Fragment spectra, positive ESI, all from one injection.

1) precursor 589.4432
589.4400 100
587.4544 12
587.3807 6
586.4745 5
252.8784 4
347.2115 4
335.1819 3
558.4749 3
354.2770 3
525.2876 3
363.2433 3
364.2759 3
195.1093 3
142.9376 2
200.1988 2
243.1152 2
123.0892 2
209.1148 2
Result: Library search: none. No confident formula. Elutes at 8.5 min.

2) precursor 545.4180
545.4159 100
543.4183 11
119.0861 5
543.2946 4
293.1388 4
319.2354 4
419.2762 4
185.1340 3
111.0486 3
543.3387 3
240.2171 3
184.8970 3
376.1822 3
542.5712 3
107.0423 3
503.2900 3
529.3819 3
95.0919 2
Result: Ion formula probably C32H58NaO5+. A better scan would help confirm this. Elutes at 8.5 min.

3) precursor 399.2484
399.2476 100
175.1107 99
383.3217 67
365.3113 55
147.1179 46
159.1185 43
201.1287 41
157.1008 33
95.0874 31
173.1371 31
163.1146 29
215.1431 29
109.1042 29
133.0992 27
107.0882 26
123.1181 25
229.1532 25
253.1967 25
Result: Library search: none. No confident formula. Fragments with one fitting formula: 123.1181 C9H15+. Elutes at 8.1 min.

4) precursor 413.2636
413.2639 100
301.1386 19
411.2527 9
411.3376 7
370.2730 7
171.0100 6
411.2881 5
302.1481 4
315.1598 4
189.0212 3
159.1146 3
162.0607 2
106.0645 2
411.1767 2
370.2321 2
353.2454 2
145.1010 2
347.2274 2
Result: Tentatively Diisooctyl phthalate, CC(C)CCCCCOC(=O)c1ccccc1C(=O)OCCCCCC(C)C or a related isomer (C24H38O4, [M+Na]+). Elutes at 8.1 min.

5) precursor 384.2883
384.2864 100 C25H38NO2+ (precursor)
356.2562 97 C23H34NO2+
357.2615 18
188.0706 9 C11H10NO2+
357.2258 8
161.1358 5
358.2520 5
213.1647 4 C16H21+
245.0871 4
159.1204 3
147.1122 3
187.1512 3
205.1970 3
177.1152 3
135.1237 3
352.3336 2
175.1504 2
173.1374 2
Result: Ion formula probably C25H38NO2+. Elutes at 8.6 min.
Candidates for C25H37NO2 [M+H]+, with the chance of each: CCCCCCCCC1c2c([nH]c3cc(C(=O)OCC)ccc23)CCC1(C)C 0.15; CCCCCCCCC1CCC(C)(C)c2[nH]c3cc(C(=O)OCC)ccc3c21 0.07; not listed 0.78

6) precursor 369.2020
245.0785 100
189.0199 17
369.2025 13 C21H30NaO4+ (precursor)
171.0094 11
173.1342 11 C13H17+
246.0882 10
259.0865 8
167.0608 7
245.0266 6
105.0717 6
229.1549 6 C14H22NaO+
197.1345 6 C15H17+
335.2673 6
120.9777 5
323.1770 5
184.0772 5
255.1951 5
109.1037 5
Result: Ion formula probably C21H30NaO4+. Elutes at 7.4 min.

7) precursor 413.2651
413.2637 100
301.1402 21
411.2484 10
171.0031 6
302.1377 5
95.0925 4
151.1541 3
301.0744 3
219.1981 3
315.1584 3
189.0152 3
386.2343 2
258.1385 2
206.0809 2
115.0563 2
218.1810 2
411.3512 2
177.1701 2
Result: Tentatively Diisooctyl phthalate, CC(C)CCCCCOC(=O)c1ccccc1C(=O)OCCCCCC(C)C or a related isomer (C24H38O4, [M+Na]+). Elutes at 8.1 min.

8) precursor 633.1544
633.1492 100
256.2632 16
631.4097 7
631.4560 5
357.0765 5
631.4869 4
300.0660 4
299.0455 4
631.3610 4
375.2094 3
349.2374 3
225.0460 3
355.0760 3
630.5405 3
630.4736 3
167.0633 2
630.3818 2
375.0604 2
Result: Likely siloxane background ion. A better scan would help confirm this. Elutes at 8.1 min.

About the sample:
Source given for the study: animalia
MS platform: maXis
Preparation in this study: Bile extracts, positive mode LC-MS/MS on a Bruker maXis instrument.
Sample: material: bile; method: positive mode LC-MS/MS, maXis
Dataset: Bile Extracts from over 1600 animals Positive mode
Tags: Bile Acids, Animals, Bile Salts
Accession: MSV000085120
